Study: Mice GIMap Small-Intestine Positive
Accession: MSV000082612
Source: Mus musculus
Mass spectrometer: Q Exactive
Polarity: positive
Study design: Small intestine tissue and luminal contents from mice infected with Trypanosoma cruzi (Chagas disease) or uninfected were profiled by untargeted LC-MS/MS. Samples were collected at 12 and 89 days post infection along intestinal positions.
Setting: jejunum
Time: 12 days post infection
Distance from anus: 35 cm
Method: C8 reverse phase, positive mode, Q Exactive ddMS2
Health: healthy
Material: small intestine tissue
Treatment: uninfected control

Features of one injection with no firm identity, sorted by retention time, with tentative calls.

{"title": "S1", "pepmass": 220.1556, "precursorCharge": "1+", "rtS": 289, "ms2": {"220.1551": [100, "precursor"], "137.0821": [72, "C6H9N4+ (loss of C5H9N)"], "179.0927": 65, "178.1086": [53, "C8H12N5+ (loss of C3H6)"], "95.0603": [51, "C5H7N2+"], "109.0761": [46, "C6H9N2+"], "136.0871": [42, "C7H10N3+ (loss of C4H8N2)"], "174.1275": 41, "161.0823": [41, "C8H9N4+ (loss of C3H9N)"], "177.1138": 40, "112.0869": [35, "C5H10N3+"], "56.0499": [34, "C3H6N+"], "110.0716": [31, "C5H8N3+"], "90.0548": 31, "97.0762": [30, "C5H9N2+"], "68.0497": [27, "C4H6N+"], "162.1028": [26, "C9H12N3+ (loss of C2H6N2)"], "81.0447": [26, "C4H5N2+"], "203.1295": [23, "C11H15N4+ (loss of NH3)"], "124.0868": [23, "C6H10N3+ (loss of C5H8N2)"], "138.1026": [23, "C7H12N3+ (loss of C4H6N2)"], "111.0916": [22, "C6H11N2+"], "179.1292": [22, "C9H15N4+ (loss of C2H3N)"], "120.0809": [21, "C8H10N+"], "83.0604": [20, "C4H7N2+"], "150.1024": [20, "C8H12N3+ (loss of C3H6N2)"], "70.0653": [20, "C4H8N+"], "91.0542": [20, "C7H7+"], "151.0980": [20, "C7H11N4+ (loss of C4H7N)"], "134.0714": [19, "C7H8N3+ (loss of C4H10N2)"], "82.0652": [18, "C5H8N+"], "69.0449": [18, "C3H5N2+"], "202.1081": 17, "122.0714": [17, "C6H8N3+ (loss of C5H10N2)"], "120.0558": [16, "C6H6N3+"], "59.0607": [15, "C2H7N2+"]}}
Ion formula probably C11H18N5+. Estimated probability 0.52.

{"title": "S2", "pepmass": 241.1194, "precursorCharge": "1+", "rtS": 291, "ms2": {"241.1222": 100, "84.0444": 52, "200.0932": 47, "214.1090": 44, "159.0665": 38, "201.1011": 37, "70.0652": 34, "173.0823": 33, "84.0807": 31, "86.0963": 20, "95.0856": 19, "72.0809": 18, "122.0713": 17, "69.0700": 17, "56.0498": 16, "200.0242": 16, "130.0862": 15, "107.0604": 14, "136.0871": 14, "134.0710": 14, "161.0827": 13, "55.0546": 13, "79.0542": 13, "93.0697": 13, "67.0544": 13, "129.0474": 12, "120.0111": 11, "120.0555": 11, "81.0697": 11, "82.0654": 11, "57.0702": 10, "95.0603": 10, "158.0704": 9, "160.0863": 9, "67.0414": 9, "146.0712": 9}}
Precursor loses HCN to 214.1090. Fragments with one fitting formula: 173.0823 C9H9N4+, 159.0665 C8H7N4+, 146.0712 C8H8N3+, 134.0710 C7H8N3+, 130.0862 C6H12NO2+, 120.0555 C6H6N3+, 107.0604 C6H7N2+, 95.0856 C7H11+, 95.0603 C5H7N2+, 93.0697 C7H9+, 86.0963 C5H12N+, 84.0807 C5H10N+, 84.0444 C4H6NO+, 82.0654 C5H8N+, 81.0697 C6H9+, 79.0542 C6H7+, 72.0809 C4H10N+, 70.0652 C4H8N+, 69.0700 C5H9+, 67.0544 C5H7+, 57.0702 C4H9+, 56.0498 C3H6N+, 55.0546 C4H7+. Often a marker: 86.0963 (leucine or isoleucine immonium), 84.0807 (lysine or pipecolate immonium), 84.0444 (glutamate or glutamine fragment); isomers are possible. No formula scored well. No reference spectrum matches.

{"title": "S3", "pepmass": 113.0709, "rtS": 291, "ms2": {"83.0604": [100, "C4H7N2+ (loss of CH2O)"], "70.0288": [49, "C3H4NO+ (loss of C2H5N)"], "96.0080": 31, "69.0336": [25, "C4H5O+ (loss of CH4N2)"], "113.0709": [23, "precursor"], "54.0342": [22, "C3H4N+ (loss of C2H5NO)"], "70.0652": [12, "C4H8N+ (loss of HNCO)"], "96.0808": 9, "81.0447": [9, "C4H5N2+ (loss of CH4O)"], "60.0446": [6, "C2H6NO+ (loss of C3H3N)"], "95.0603": [6, "C5H7N2+ (loss of H2O)"], "68.0495": [5, "C4H6N+ (loss of CH3NO)"], "56.0497": [4, "C3H6N+ (loss of C2H3NO)"], "95.0240": 4, "58.0655": 3}}
C5H9N2O+; most likely C5H8N2O as [M+H]+. No structure assigned. Estimated probability 0.73.
Ranked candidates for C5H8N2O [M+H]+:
  2H-pyrimidin-1-ylmethanol, OCN1C=CC=NC1 0.13
  something else 0.87
